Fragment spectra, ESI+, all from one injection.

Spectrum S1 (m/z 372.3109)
81.070 38 C6H9+
83.086 22 C6H11+
87.055 51
88.039 55 C3H6NO2+
95.086 53 C7H11+
109.101 39 C8H13+
116.071 58 C5H10NO2+
133.061 100
137.096 29 C9H13O+
151.112 25 C10H15O+
275.200 33
293.211 30
307.226 39
354.264 31
Interpretation: Tentative composition C21H42NO4+. RT 320 s.

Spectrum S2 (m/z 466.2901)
81.070 22 C6H9+
83.086 10 C6H11+
93.070 7 C7H9+
95.086 20 C7H11+
97.102 6 C7H13+
109.101 12 C8H13+
113.000 27 CH6O4P+
133.101 5 C10H13+
169.026 57 C4H10O5P+
263.237 7 C18H31O+
337.273 100 C21H37O3+
338.277 28
406.256 8
466.289 6 C22H45NO7P+ precursor
Interpretation: [M+NH4]+ of C22H41O7P; a weak lead is CCCCCC=CCC=CCCCCCCCC(=O)OCC(O)COP(=O)(O)OC or something close to it. Likely class: Glycerophospholipids. RT 320 s.
Structure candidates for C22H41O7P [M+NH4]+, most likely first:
  CCCCCC=CCC=CCCCCCCCC(=O)OCC(O)COP(=O)(O)OC (0.51)
  CCCCCC=CCC=CCCCCCCCC(=O)OC(CO)COP(=O)(O)OC (in silico) (0.04)
  something else (0.45)

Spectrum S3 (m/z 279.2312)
81.070 90 C6H9+
93.070 18 C7H9+
95.086 87 C7H11+
99.080 42 C6H11O+
107.085 18 C8H11+
109.101 39 C8H13+
121.101 19 C9H13+
123.117 18 C9H15+
135.117 19 C10H15+
147.117 36 C11H15+
149.023 100
165.128 21 C11H17O+
261.221 17 C18H29O+
279.231 67 C18H31O2+ precursor
Interpretation: Ion formula C18H31O2+; adduct and structure open. Likely class: Fatty Acyls. Possibly formed in the source. RT 322 s.

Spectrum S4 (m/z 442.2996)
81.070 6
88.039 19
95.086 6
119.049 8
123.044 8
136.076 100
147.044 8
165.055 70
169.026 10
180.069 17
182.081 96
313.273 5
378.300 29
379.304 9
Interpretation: Fragments with one fitting formula: 95.086 C7H11+, 88.039 C3H6NO2+, 81.070 C6H9+. Ranked ion formulas (unconfirmed): C24H44NO4S+, score 0.28. RT 324 s.

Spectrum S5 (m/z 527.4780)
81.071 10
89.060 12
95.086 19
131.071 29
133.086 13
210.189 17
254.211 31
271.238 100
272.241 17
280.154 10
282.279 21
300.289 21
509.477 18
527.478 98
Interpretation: Fragments with one fitting formula: 95.086 C7H11+, 89.060 C4H9O2+, 81.071 C6H9+. RT 326 s.

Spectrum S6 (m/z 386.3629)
81.070 8 C6H9+
95.086 12 C7H11+
102.055 8 C4H8NO2+
109.101 7 C8H13+
130.123 83 C7H16NO+
131.126 8
252.269 8 C17H34N+
264.268 10
270.279 13 C17H36NO+
282.279 81 C18H36NO+
283.282 17
300.289 100 C18H38NO2+
301.292 26
386.363 87 C23H48NO3+ precursor
Interpretation: Likely formula C23H47NO3 ([M+H]+, ion C23H48NO3+). RT 329 s.

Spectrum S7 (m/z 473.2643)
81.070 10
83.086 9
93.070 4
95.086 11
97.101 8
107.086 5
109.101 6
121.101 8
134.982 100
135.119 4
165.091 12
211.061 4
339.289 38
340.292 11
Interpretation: Fragments with one fitting formula: 121.101 C9H13+, 109.101 C8H13+, 97.101 C7H13+, 95.086 C7H11+, 83.086 C6H11+, 81.070 C6H9+. RT 329 s.

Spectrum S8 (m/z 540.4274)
81.070 14 C6H9+
84.081 7 C5H10N+
95.086 4 C7H11+
102.091 33 C5H12NO+
123.117 38 C9H15+
124.120 4
283.263 57 C18H35O2+
284.266 13
300.289 3
340.321 100 C21H42NO2+
341.325 28
366.337 4 C23H44NO2+
540.426 47 C31H58NO6+ precursor
Interpretation: Likely formula C31H57NO6 ([M+H]+, ion C31H58NO6+). Likely class: Fatty Acyls. RT 332 s.
Structure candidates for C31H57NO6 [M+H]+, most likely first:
  CCCCCCCCCCCCCCCC(=O)OCCN1C(C)(C)CC(OC(=O)CCC(=O)O)CC1(C)C (in silico) (0.23)
  something else (0.77)

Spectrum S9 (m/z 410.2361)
81.070 8 C6H9+
95.086 11 C7H11+
102.055 5 C4H8NO2+
104.053 64 C4H10NS+
109.101 9 C8H13+
119.086 5 C9H11+
133.032 41 C5H9O2S+
137.096 10 C9H13O+
150.058 100 C5H12NO2S+
151.075 4 C9H11O2+
318.279 4 C21H36NO+
350.215 4 C20H32NO2S+
364.285 18
378.210 6 C21H32NO3S+
Interpretation: Likely formula C22H35NO4S ([M+H]+, ion C22H36NO4S+). RT 333 s.

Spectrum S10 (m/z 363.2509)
85.066 1 C5H9O+
193.122 1 C12H17O2+
263.174 1
263.200 13 C17H27O2+
333.240 1 C19H34NaO3+
347.259 1
363.251 100 C20H36NaO4+ precursor
Interpretation: Likely formula C20H36O4 ([M+Na]+, ion C20H36NaO4+). This ion alone may not settle the call. RT 335 s.

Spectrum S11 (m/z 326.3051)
81.071 20 C6H9+
83.086 19 C6H11+
90.055 20 C3H8NO2+
93.070 10 C7H9+
95.085 22 C7H11+
97.101 13 C7H13+
107.087 9
109.101 11 C8H13+
121.101 14 C9H13+
135.117 10 C10H15+
186.225 8
308.300 17
309.284 41
326.305 100 C20H40NO2+ precursor
Interpretation: Ion formula C20H40NO2+; adduct and structure open. RT 336 s.

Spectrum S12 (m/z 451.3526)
81.070 22 C6H9+
85.102 13 C6H13+
89.060 45
95.087 27 C7H11+
109.101 20 C8H13+
113.000 33
123.118 13
133.086 23
169.026 62
239.149 29
334.310 100 C22H40NO+
335.320 24
339.290 51 C21H39O3+
362.307 23 C23H40NO2+
Interpretation: Tentative composition C26H47N2O4+. RT 337 s.

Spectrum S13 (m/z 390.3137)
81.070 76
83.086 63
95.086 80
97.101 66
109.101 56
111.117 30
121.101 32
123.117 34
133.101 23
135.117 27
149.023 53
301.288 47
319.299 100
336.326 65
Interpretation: Fragments with one fitting formula: 135.117 C10H15+, 133.101 C10H13+, 123.117 C9H15+, 121.101 C9H13+, 111.117 C8H15+, 109.101 C8H13+, 97.101 C7H13+, 95.086 C7H11+, 83.086 C6H11+, 81.070 C6H9+. RT 338 s.

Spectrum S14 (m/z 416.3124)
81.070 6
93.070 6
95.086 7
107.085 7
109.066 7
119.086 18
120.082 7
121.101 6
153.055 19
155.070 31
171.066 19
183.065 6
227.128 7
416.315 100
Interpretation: Fragments with one fitting formula: 121.101 C9H13+, 119.086 C9H11+, 107.085 C8H11+, 95.086 C7H11+, 93.070 C7H9+, 81.070 C6H9+. RT 340 s.

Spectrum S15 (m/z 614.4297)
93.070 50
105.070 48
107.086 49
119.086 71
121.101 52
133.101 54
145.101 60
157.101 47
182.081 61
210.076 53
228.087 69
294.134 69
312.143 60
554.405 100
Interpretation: Fragments with one fitting formula: 157.101 C12H13+, 145.101 C11H13+, 133.101 C10H13+, 121.101 C9H13+, 119.086 C9H11+, 107.086 C8H11+, 105.070 C8H9+, 93.070 C7H9+. Ranked ion formulas (unconfirmed): C33H60NO9+, score 0.11. RT 343 s.

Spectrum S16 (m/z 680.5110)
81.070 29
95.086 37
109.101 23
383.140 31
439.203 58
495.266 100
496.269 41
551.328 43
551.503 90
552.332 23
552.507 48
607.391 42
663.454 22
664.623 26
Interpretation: Fragments with one fitting formula: 109.101 C8H13+, 95.086 C7H11+, 81.070 C6H9+. RT 345 s.

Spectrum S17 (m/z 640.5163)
79.055 27 C6H7+
81.070 100 C6H9+
93.070 41 C7H9+
95.086 100 C7H11+
107.086 30 C8H11+
109.101 54 C8H13+
121.101 39 C9H13+
123.117 25 C9H15+
135.117 32 C10H15+
149.133 41 C11H17+
195.138 35 C12H19O2+
261.221 36 C18H29O+
277.216 60 C18H29O2+
279.231 30 C18H31O2+
Interpretation: Tentative composition C37H70NO7+. This ion alone may not settle the call. RT 345 s.

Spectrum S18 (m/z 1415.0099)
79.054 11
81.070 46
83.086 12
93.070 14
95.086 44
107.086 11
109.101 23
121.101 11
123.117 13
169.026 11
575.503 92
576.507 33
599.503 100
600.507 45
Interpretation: Fragments with one fitting formula: 123.117 C9H15+, 121.101 C9H13+, 109.101 C8H13+, 107.086 C8H11+, 95.086 C7H11+, 93.070 C7H9+, 83.086 C6H11+, 81.070 C6H9+, 79.054 C6H7+. RT 347 s.

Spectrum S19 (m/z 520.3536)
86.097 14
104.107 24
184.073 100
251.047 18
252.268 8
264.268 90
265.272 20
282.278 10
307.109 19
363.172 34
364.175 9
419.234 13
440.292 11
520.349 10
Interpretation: Fragments with one fitting formula: 104.107 C5H14NO+, 86.097 C5H12N+. Possible markers: 104.107 (choline). RT 348 s.

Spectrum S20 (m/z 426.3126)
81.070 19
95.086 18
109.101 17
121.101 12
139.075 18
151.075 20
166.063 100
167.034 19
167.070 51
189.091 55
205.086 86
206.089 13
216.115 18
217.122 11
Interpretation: Fragments with one fitting formula: 121.101 C9H13+, 109.101 C8H13+, 95.086 C7H11+, 81.070 C6H9+. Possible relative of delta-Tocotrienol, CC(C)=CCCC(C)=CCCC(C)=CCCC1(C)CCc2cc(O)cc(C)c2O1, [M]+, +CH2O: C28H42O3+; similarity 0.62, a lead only. RT 348 s.

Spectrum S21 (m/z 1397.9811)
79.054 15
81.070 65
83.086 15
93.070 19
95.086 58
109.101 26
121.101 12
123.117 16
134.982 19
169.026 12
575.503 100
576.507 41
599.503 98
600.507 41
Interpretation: Fragments with one fitting formula: 123.117 C9H15+, 121.101 C9H13+, 109.101 C8H13+, 95.086 C7H11+, 93.070 C7H9+, 83.086 C6H11+, 81.070 C6H9+, 79.054 C6H7+. RT 348 s.

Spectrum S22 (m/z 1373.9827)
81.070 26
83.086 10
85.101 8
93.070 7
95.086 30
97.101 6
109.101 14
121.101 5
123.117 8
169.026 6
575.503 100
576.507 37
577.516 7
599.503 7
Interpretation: Tentative composition C76H143O16P2+. Much of the strong signal is not assigned to this ion. RT 349 s.

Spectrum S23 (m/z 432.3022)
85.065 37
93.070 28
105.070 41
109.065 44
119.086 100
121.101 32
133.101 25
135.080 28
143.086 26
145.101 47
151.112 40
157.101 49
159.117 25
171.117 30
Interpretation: Fragments with one fitting formula: 171.117 C13H15+, 159.117 C12H15+, 157.101 C12H13+, 145.101 C11H13+, 143.086 C11H11+, 133.101 C10H13+, 121.101 C9H13+, 119.086 C9H11+, 105.070 C8H9+, 93.070 C7H9+. Ranked ion formulas (unconfirmed): C28H38N3O+, score 0.12. RT 350 s.

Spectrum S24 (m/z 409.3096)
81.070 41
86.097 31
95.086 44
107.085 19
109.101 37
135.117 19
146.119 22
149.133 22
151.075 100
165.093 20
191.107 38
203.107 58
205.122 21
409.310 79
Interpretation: Fragments with one fitting formula: 149.133 C11H17+, 135.117 C10H15+, 109.101 C8H13+, 107.085 C8H11+, 95.086 C7H11+, 86.097 C5H12N+, 81.070 C6H9+. Possible markers: 86.097 (leucine or isoleucine immonium). Ranked ion formulas (unconfirmed): C20H45N2O4S+, score 0.25. RT 351 s.

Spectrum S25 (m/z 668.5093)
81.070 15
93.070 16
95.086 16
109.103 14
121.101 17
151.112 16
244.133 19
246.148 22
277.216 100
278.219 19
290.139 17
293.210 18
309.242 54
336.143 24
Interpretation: Fragments with one fitting formula: 121.101 C9H13+, 95.086 C7H11+, 93.070 C7H9+, 81.070 C6H9+. RT 351 s.

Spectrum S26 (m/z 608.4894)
79.054 16 C6H7+
81.070 36 C6H9+
93.070 25 C7H9+
95.086 34 C7H11+
97.101 16 C7H13+
107.086 21 C8H11+
109.101 25 C8H13+
121.101 22 C9H13+
125.096 17 C8H13O+
151.112 16 C10H15O+
161.133 17 C12H17+
189.112 18 C9H17O4+
277.216 100 C18H29O2+
295.226 49 C18H31O3+
Interpretation: Tentative composition C36H66NO6+. RT 351 s.

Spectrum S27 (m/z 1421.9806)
79.054 14 C6H7+
81.070 52 C6H9+
83.086 8 C6H11+
91.054 8 C7H7+
93.070 18 C7H9+
95.086 43 C7H11+
107.086 10 C8H11+
109.101 17 C8H13+
121.101 11 C9H13+
123.117 10 C9H15+
133.101 9 C10H13+
134.982 21
599.503 100
600.507 36
Interpretation: Tentative composition C80H143O16P2+. This ion alone may not settle the call. RT 352 s.

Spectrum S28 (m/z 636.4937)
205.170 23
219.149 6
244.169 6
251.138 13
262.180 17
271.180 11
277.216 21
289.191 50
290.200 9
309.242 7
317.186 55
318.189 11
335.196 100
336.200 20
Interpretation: Ranked ion formulas (unconfirmed): C36H66N3O6+, score 0.11. RT 355 s.

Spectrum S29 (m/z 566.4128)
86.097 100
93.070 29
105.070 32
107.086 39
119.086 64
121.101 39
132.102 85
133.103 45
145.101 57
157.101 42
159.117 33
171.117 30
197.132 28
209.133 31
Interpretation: Fragments with one fitting formula: 171.117 C13H15+, 159.117 C12H15+, 157.101 C12H13+, 145.101 C11H13+, 121.101 C9H13+, 119.086 C9H11+, 107.086 C8H11+, 105.070 C8H9+, 93.070 C7H9+, 86.097 C5H12N+. Possible markers: 86.097 (leucine or isoleucine immonium). Ranked ion formulas (unconfirmed): C31H56N3O6+, score 0.10. RT 356 s.

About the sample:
Organism: Zea mays
Instrument: Q-Exactive
Preparation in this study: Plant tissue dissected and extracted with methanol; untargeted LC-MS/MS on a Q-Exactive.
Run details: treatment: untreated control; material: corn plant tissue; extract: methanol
Data set: Corn-Bacillus Interaction V
Keywords: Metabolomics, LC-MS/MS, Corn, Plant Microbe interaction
